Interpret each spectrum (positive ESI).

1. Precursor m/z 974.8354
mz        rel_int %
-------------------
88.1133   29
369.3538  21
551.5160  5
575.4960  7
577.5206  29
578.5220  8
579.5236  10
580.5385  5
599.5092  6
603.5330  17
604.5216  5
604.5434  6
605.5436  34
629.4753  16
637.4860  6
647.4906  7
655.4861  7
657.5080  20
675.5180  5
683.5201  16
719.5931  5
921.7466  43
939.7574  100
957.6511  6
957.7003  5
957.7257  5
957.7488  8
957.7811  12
Tentative composition C60H112NO8+. RT = 523 s

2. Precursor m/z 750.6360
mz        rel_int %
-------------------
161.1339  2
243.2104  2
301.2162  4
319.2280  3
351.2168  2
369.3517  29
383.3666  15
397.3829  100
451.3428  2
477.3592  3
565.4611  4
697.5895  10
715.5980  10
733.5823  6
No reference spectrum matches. Ranked ion formulas (unconfirmed): C42H89NO7P+ (score 0.14, explains 95%). RT = 498 s

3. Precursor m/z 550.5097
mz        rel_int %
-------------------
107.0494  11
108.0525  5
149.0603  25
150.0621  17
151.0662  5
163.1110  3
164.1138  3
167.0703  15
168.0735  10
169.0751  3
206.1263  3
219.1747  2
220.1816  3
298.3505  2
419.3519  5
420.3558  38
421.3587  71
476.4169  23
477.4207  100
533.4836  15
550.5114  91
Tentative composition C35H66NO3+. The selected precursor is its M+2 isotope peak. RT = 495 s

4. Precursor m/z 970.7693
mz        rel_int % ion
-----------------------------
339.2869  1
477.3524  1
491.3784  1
517.4080  1
555.3923  1
575.5018  3         C37H67O4+
576.5015  1         C36H66NO4+
577.5165  13        C37H69O4+
578.5267  1
579.5258  1
601.5214  3         C39H69O4+
603.5314  6         C39H71O4+
625.5193  1
653.4814  2         C41H65O6+
655.4947  1         C41H67O6+
661.4751  1
669.4673  1
671.4940  2         C41H67O7+
679.4895  2
697.5001  2         C43H69O7+
795.6127  1         C50H83O7+
893.7134  1
899.7236  1
917.7126  6
935.7258  20
952.7580  1         C59H102NO8+
953.7406  7         C59H101O9+
970.7701  100       precursor
Tentative composition C59H104NO9+. RT = 508 s

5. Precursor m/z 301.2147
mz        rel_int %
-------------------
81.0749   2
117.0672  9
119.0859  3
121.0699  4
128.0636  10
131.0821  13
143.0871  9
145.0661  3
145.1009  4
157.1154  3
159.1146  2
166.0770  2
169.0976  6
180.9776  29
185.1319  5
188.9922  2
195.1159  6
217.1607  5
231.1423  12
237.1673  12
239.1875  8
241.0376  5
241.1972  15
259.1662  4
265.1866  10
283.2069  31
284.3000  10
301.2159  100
Tentative composition C20H29O2+. RT = 516 s

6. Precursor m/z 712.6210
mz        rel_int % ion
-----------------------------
135.1160  3
147.1154  3
161.1323  4         C12H17+
175.1485  3
189.1633  2
243.2097  5         C18H27+
257.2266  3
259.2439  2
277.2172  4
287.2708  2
295.2276  13        C18H31O3+
343.2429  2
344.2491  3
367.3323  3
369.3499  88        C27H45+
383.3661  100       C28H47+
645.5612  6         C45H73O2+
663.5701  8         C45H75O3+
677.5815  24
680.5935  3
Tentative composition C46H82NO4+. RT = 524 s.
Chance of each structure for C46H78O4 [M+NH4]+: CCCCCCCCC=CCCCCCCCC(=O)OC(=O)OC1CCC2(C)C(=CCC3C2CCC2(C)C(C(C)CCCC(C)C)CCC32)C1, p=26%; CCCCCC=CC=CC(CCCCCCCC(=O)OC1CCC2(C)C(=CCC3C2CCC2(C)C(C(C)CCC(C)C(C)C)CCC32)C1)OO (in silico), p=4%; something else, p=70%

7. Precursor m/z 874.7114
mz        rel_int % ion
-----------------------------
184.0742  2
275.2016  1
293.2112  11        C18H29O3+
369.3468  1
547.4709  32        C35H63O4+
549.4863  1
575.4325  3         C35H59O6+
575.4986  2
577.4446  30        C35H61O6+
601.4418  3
603.4604  21        C37H63O6+
603.5283  1
605.4762  2         C37H65O6+
629.4763  40        C39H65O6+
631.5018  1
815.7017  2
816.7007  18
821.6646  1
839.6754  7         C53H91O7+
856.6876  1
857.6865  15        C53H93O8+
874.7098  100       precursor
Tentative composition C53H96NO8+. RT = 499 s

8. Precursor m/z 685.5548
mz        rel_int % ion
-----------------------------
161.1323  3
299.1984  4
317.2102  30        C20H29O3+
367.3358  4         C27H43+
369.3508  100       C27H45+
535.4144  6         C36H55O3+
685.5530  74        precursor
Tentative composition C47H73O3+. RT = 506 s.
Chance of each structure: CCCCCC(O)C=CC1C(=O)C=CC1CC=CCCCC(=O)OC1CCC2(C)C(=CCC3C2CCC2(C)C(C(C)CCCC(C)C)CCC32)C1 as [M+H-H2O]+, p=12%; CCCCCC=CC=C1C(=O)C=CC1CC=CCCCC(=O)OC1CCC2(C)C(=CCC3C2CCC2(C)C(C(C)CCCC(C)C)CCC32)C1 as [M+H]+ (in silico), p=5%; CCCCCC(O)C=CC1C(O)CC(=O)C1CC=CCCCC(=O)OC1CCC2(C)C(=CCC3C2CCC2(C)C(C(C)CCCC(C)C)CCC32)C1 as [M+H-2H2O]+, p=5%; something else, p=78%

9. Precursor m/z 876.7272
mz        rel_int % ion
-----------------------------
275.2011  1
293.2112  18        C18H29O3+
547.4703  1
549.4865  46        C35H65O4+
577.4443  30        C35H61O6+
603.4598  48        C37H63O6+
605.4764  45        C37H65O6+
613.4835  1
631.4906  37        C39H67O6+
841.6893  8         C53H93O7+
859.6973  24        C53H95O8+
876.7244  100       precursor
Tentative composition C53H98NO8+. RT = 517 s

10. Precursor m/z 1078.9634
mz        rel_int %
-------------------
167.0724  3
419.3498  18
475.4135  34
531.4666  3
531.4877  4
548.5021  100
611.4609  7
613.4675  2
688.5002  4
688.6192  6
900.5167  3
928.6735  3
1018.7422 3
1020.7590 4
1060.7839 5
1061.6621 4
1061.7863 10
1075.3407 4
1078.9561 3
Tentative composition C70H128NO6+. Another ion of the same compound would help confirm this. RT = 497 s

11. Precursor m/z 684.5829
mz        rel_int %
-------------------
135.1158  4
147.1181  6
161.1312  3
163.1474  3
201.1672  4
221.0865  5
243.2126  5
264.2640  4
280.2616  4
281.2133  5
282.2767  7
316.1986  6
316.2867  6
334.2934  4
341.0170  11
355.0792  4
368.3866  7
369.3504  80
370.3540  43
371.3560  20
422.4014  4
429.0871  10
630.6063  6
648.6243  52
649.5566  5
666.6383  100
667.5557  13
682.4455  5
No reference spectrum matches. Formula: undetermined. Precursor loses NH3 to 667.5557. Low-mass fragments fit 147.1181 C11H15+. RT = 504 s

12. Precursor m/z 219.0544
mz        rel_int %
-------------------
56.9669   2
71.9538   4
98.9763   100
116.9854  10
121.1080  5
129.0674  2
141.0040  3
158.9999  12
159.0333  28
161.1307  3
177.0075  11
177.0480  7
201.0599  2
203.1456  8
Likely metal adduct ion. RT = 493 s

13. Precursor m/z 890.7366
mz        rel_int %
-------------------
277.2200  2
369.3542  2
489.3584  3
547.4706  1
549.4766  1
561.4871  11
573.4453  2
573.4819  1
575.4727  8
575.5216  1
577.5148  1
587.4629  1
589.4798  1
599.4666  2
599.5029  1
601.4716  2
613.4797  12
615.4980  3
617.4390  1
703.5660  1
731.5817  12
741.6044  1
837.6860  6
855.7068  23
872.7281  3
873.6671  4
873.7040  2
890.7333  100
Tentative composition C54H98NO8+. The selected precursor is its M+2 isotope peak. RT = 499 s

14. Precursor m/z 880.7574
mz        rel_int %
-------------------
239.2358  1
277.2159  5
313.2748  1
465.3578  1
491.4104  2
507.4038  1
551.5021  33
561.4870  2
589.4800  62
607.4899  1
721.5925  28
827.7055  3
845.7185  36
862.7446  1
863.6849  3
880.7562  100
Ion formula C53H102NO8+; adduct and structure open. RT = 526 s

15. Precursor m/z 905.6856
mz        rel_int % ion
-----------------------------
277.2168  6         C18H29O2+
278.2198  3
489.3558  7
490.3597  8
492.3864  3
575.5011  20
576.5057  38
587.4662  5
588.4680  11
589.4806  15
590.4851  29
613.4811  21
614.4844  44
615.4990  5
616.4995  12
745.5938  11
746.5994  57
756.6204  7
770.6367  3
852.7112  24
869.7297  3
870.7255  100
887.7497  4
888.7333  4
Tentative composition C55H94NaO8+. Another ion of the same compound would help confirm this. RT = 509 s

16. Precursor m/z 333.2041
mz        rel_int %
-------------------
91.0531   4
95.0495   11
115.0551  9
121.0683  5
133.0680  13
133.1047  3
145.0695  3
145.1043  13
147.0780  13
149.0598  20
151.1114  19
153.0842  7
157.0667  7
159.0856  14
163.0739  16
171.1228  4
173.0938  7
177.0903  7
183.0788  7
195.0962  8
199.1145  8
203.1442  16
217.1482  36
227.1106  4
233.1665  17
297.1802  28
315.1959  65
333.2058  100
Tentative composition C20H29O4+. RT = 506 s

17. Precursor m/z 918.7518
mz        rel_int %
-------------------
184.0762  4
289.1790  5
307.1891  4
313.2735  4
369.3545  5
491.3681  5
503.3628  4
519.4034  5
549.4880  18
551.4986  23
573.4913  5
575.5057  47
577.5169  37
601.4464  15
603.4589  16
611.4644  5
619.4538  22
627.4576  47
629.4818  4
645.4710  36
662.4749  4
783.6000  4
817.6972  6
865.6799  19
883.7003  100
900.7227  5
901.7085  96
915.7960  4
Tentative composition C59H100NO6+. The call may need more than this one scan. RT = 500 s

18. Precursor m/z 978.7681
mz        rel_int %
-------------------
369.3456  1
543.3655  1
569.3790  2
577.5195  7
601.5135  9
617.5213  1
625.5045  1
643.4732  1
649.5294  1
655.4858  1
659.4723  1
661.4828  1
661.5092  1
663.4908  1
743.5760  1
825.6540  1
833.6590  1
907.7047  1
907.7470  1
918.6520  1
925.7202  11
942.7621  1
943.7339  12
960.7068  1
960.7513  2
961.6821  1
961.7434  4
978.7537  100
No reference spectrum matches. Formula: undetermined. Precursor loses NH3 to 961.7434, H2O + NH3 to 943.7339. RT = 495 s

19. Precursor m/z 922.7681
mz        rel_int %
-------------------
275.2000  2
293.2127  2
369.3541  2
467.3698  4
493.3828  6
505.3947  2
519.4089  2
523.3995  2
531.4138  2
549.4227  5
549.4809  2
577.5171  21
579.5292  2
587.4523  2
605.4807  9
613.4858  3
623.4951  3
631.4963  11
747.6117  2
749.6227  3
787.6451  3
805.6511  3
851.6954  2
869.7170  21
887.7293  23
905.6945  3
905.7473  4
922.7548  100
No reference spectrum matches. Formula: undetermined. Precursor loses NH3 to 905.7473, H2O + NH3 to 887.7293. RT = 497 s

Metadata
Organism or sample type: Rattus norvegicus
Study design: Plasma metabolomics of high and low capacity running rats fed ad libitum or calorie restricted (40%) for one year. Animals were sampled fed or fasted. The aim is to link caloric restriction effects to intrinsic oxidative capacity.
Method: reversed phase LC-QTOF
Material: plasma
Feeding state: Fed
Time: 52 weeks of diet
Genotype: low capacity runner
Treatment: ad libitum feeding
Project: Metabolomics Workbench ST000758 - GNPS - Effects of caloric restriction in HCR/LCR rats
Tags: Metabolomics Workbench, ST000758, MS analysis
